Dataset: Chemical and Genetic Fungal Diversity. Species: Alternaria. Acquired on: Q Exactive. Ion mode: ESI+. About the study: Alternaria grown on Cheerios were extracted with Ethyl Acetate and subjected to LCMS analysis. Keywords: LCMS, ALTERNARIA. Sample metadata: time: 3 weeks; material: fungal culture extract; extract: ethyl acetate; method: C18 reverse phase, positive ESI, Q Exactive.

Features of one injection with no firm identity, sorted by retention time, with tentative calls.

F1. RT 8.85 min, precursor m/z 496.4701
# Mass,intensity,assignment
62.0602,170,C2H8NO+
102.0912,191,C5H12NO+
123.1165,63,C9H15+
177.1636,114,C13H21+
259.2417,272,C19H31+
339.3248,419,C22H43O2+
356.3512,93,C22H46NO2+
396.3825,643,C25H50NO2+
397.3864,98,
496.4712,1000,precursor
-> C31H62NO3+; most likely C31H61NO3 as [M+H]+. No structure assigned. (p = 0.90).
Candidates for C31H61NO3 [M+H]+, with the chance of each: CCCCCCCCCCCCCCCCCCCC(=O)OCCN1C(C)(C)CC(O)CC1(C)C (in silico): 0.15; not listed: 0.85

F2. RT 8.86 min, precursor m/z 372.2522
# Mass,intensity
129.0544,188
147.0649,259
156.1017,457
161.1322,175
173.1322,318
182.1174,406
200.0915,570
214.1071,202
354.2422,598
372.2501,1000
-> Mass differences fit H2O to 354.2422. Small ions: 173.1322 C13H17+, 161.1322 C12H17+, 156.1017 C8H14NO2+, 147.0649 C6H11O4+, 129.0544 C6H9O3+. No confident formula. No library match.

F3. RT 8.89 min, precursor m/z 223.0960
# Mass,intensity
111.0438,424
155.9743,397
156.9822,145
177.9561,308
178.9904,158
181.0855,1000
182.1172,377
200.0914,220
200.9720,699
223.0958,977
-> C12H15O4+; most likely C12H14O4 as [M+H]+. No structure assigned.

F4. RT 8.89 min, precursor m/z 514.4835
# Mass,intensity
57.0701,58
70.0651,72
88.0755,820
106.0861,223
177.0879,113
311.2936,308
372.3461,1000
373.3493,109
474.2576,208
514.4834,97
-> Small ions: 106.0861 C4H12NO2+, 88.0755 C4H10NO+, 70.0651 C4H8N+, 57.0701 C4H9+. Candidate ion formulas, none certain: C31H64NO4+ (score 0.33, explains 65%). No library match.

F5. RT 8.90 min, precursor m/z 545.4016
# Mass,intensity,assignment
133.1009,65,C10H13+
177.0880,1000,
183.0647,49,C9H11O4+
185.0804,42,C9H13O4+
207.0984,583,
253.1402,135,
283.1507,175,
329.1924,83,C15H30NaO6+
437.3229,57,
-> Ion formula probably C28H58NaO8+. Another ion of the same compound would help confirm this. (p = 0.56)

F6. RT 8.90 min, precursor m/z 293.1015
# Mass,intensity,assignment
81.0697,63,C6H9+
95.0853,69,C7H11+
201.0906,64,C13H13O2+ (loss of C2H4O4)
229.0855,221,C14H13O3+ (loss of CH2O2 + H2O)
239.0698,64,C15H11O3+ (loss of 3 H2O)
257.0802,1000,C15H13O4+ (loss of 2 H2O)
258.0830,84,
275.0908,369,C15H15O5+ (loss of H2O)
275.1988,69,
293.1035,57,precursor
-> [M+H]+ of C15H16O6, probably Altenuene, COc1cc(O)c2c(c1)C1=CC(O)C(O)CC1(C)OC2=O. (p = 0.90).
Candidates for C15H16O6 [M+H]+, with the chance of each: Altenuene, COc1cc(O)c2c(c1)C1=CC(O)C(O)CC1(C)OC2=O: 0.90; not listed: 0.10

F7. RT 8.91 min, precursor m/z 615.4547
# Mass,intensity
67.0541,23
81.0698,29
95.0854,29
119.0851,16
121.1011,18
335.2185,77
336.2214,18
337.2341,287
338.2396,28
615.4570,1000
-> Small ions: 121.1011 C9H13+, 119.0851 C9H11+, 95.0854 C7H11+, 81.0698 C6H9+, 67.0541 C5H7+. No confident formula. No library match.

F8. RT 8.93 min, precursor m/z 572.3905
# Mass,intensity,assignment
81.0699,90,C6H9+
85.0646,84,C5H9O+
111.0802,96,C7H11O+
133.1009,1000,C10H13+
153.0907,153,C9H13O2+
171.1013,145,C9H15O3+
213.1481,98,C12H21O3+
231.1589,106,C12H23O4+
379.2091,84,
453.2822,84,
-> C34H54NO6+; most likely C34H50O6 as [M+NH4]+. No structure assigned. (p = 0.81)

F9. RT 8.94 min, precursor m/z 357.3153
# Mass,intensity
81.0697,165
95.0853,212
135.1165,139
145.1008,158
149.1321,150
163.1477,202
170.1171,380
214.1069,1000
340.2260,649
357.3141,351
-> C25H41O+; most likely C25H40O as [M+H]+. No structure assigned. Some main peaks are unassigned, so the spectrum may be mixed.

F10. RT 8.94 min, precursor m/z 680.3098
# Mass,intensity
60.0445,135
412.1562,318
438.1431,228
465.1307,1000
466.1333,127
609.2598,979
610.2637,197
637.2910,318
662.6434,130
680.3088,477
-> Small ions: 60.0445 C2H6NO+. No confident formula. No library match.

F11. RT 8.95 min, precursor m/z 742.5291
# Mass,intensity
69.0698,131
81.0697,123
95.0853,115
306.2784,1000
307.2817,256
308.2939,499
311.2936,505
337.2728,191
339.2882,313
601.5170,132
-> Small ions: 95.0853 C7H11+, 81.0697 C6H9+, 69.0698 C5H9+. No confident formula. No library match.

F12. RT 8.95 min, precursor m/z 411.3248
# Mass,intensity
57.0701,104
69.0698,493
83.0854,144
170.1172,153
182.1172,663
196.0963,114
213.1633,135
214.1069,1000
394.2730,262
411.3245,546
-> Composition C28H43O2+; not identified further. This scan alone may not settle the call. Some main peaks are unassigned, so the spectrum may be mixed.

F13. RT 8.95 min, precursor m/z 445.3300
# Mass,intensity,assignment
57.0701,219,C4H9+
69.0698,943,C5H9+
83.0854,302,C6H11+
95.0854,187,C7H11+
161.1321,294,C12H17+
214.1069,814,
343.2621,1000,C23H35O2+
393.3140,226,
410.2684,188,
428.2785,346,
-> C28H45O4+; most likely C28H44O4 as [M+H]+. No structure assigned. (p = 0.80)

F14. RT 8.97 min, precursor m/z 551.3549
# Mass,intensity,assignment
57.0701,74,C4H9+
71.0854,71,C5H11+
81.0698,37,C6H9+
85.1010,41,C6H13+
87.0439,65,C4H7O2+
89.0595,38,
95.0853,66,C7H11+
170.1535,68,
185.0805,83,C9H13O4+
551.3549,1000,precursor
-> C29H52NaO8+; most likely C29H52O8 as [M+Na]+. No structure assigned. This scan alone may not settle the call. (p = 0.89).
Candidates for C29H52O8 [M+Na]+, with the chance of each: CCCCCCC(C)(C)c1ccc(OCCOCCOCCOCCOCCOCCOCCO)cc1: 0.13; not listed: 0.87

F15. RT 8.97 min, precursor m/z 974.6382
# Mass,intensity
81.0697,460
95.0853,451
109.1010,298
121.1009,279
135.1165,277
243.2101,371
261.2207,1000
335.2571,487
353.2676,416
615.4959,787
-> Small ions: 135.1165 C10H15+, 121.1009 C9H13+, 109.1010 C8H13+, 95.0853 C7H11+, 81.0697 C6H9+. No confident formula. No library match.

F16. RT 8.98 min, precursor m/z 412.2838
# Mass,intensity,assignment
69.0698,173,C5H9+
170.1171,165,C9H16NO2+
182.1171,667,C10H16NO2+
196.0962,112,C10H14NO3+
213.1632,144,C16H21+
214.1068,1000,
225.1632,94,C17H21+
231.1738,89,C16H23O+
394.2729,271,C26H36NO2+ (loss of H2O)
412.2829,605,precursor
-> Composition C26H38NO3+; not identified further. Likely class: Prenol lipids. (p = 0.99)

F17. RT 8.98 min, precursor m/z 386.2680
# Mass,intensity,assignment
170.1171,452,C9H16NO2+
173.1321,283,C13H17+
175.1478,98,C13H19+
191.1791,156,C14H23+
196.0962,91,C10H14NO3+
196.1329,244,C11H18NO2+
214.1069,925,
368.2574,582,C24H34NO2+ (loss of H2O)
369.2604,101,
386.2678,1000,precursor
-> C24H36NO3+; most likely C24H35NO3 as [M+H]+. No structure assigned. (p = 0.92)

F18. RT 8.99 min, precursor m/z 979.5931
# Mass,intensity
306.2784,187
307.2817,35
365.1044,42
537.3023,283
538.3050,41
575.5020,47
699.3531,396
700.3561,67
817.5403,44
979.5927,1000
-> Mass differences fit C6H10O5 to 817.5403. No confident formula. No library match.

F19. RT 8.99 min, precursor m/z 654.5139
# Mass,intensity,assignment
89.0595,101,
133.0857,66,
311.2936,1000,C20H39O2+
312.2969,119,
-> Likely CCCCCCCCCCCCCCCCCC(=O)OCCOCCOCCOCCOCCOCCOCCOCCO or a close isomer (C34H68O10, [M+NH4]+). Likely class: Fatty Acyls. (p = 0.74).
Candidates for C34H68O10 [M+NH4]+, with the chance of each: CCCCCCCCCCCCCCCCCC(=O)OCCOCCOCCOCCOCCOCCOCCOCCO: 0.74; not listed: 0.26

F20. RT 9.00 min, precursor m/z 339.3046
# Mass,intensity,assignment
81.0697,282,C6H9+
95.0853,412,C7H11+
109.1010,341,C8H13+
135.1166,224,C10H15+
145.1010,263,C11H13+
149.1322,203,C11H17+
171.1164,208,C13H15+
196.1329,267,
309.1841,223,
339.3047,1000,precursor
-> Ion formula probably C25H39+. (p = 0.58).
Candidates for C25H42O2 [M+H-2H2O]+, with the chance of each: CC(=CCCC(C)C1CCC2(C)CC3(O)C(C)CCC3C(C)=CCC12)CO: 0.11; CC(=CCCC(C)C1(O)CCC(C)=CCC=C(C)CCC=C(C)CC1)CO: 0.04; not listed: 0.85

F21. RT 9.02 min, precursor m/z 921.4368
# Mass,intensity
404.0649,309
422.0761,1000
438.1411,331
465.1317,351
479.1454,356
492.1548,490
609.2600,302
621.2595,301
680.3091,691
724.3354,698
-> No confident formula. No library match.

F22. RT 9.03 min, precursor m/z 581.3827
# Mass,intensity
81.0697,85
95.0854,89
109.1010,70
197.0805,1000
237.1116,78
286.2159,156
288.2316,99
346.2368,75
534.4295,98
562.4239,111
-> Small ions: 109.1010 C8H13+, 95.0854 C7H11+, 81.0697 C6H9+. No confident formula. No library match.

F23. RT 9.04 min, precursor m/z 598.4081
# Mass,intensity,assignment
81.0698,175,C6H9+
95.0854,145,C7H11+
107.0853,84,C8H11+
109.1010,98,C8H13+
121.1010,92,C9H13+
123.1166,90,C9H15+
135.1166,84,C10H15+
197.0805,1000,C10H13O4+
237.1117,82,C13H17O4+
397.3858,85,
-> C36H56NO6+; most likely C36H52O6 as [M+NH4]+. No structure assigned. (p = 0.87)

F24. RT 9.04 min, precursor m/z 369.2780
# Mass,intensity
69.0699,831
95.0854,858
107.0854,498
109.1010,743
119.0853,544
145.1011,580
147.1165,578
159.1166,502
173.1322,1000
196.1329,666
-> Small ions: 173.1322 C13H17+, 159.1166 C12H15+, 147.1165 C11H15+, 145.1011 C11H13+, 119.0853 C9H11+, 109.1010 C8H13+, 107.0854 C8H11+, 95.0854 C7H11+, 69.0699 C5H9+. No confident formula. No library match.

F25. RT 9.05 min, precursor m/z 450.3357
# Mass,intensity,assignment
57.0701,86,C4H9+
69.0698,456,C5H9+
83.0854,127,C6H11+
133.1009,63,C10H13+
189.0907,174,C12H13O2+
283.1687,57,C19H23O2+
285.1843,163,C19H25O2+
381.3151,66,C27H41O+ (loss of C3H3NO)
409.3090,1000,C28H41O2+ (loss of C2H3N)
410.3124,198,
-> Ion formula probably C30H44NO2+. Another ion of the same compound would help confirm this. (p = 0.61)

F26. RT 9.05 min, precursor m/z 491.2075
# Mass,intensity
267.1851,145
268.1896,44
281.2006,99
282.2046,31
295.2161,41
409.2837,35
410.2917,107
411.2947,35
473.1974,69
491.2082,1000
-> Mass differences fit H2O to 473.1974. No confident formula. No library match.

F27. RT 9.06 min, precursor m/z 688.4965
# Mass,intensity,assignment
83.0854,110,C6H11+
97.1010,315,C7H13+
125.0958,444,C8H13O+
171.1012,101,C9H15O3+
189.1118,551,C9H17O4+
227.1273,1000,C12H19O4+
397.2210,479,
415.2316,360,C21H35O8+
483.3669,385,C28H51O6+
653.4601,215,C37H65O9+ (loss of H2O + NH3)
-> Ion formula probably C37H70NO10+.

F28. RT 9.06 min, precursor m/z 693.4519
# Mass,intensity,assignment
97.1010,44,C7H13+
125.0959,55,C8H13O+
189.1118,42,C9H17O4+
211.0937,157,C9H16NaO4+
227.1273,81,C12H19O4+
437.2134,108,C21H34NaO8+
483.3666,23,C28H51O6+
505.3488,189,C28H50NaO6+
506.3520,33,
693.4510,1000,precursor
-> Ion formula probably C37H66NaO10+.

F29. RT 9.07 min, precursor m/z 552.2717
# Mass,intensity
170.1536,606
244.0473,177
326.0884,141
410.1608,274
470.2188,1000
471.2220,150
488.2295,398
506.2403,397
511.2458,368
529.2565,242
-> Small ions: 170.1536 C10H20NO+. No confident formula. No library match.

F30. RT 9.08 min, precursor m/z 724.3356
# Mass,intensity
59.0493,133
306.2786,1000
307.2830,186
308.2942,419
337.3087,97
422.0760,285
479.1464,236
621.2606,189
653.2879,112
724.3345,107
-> Small ions: 59.0493 C3H7O+. No confident formula. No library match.
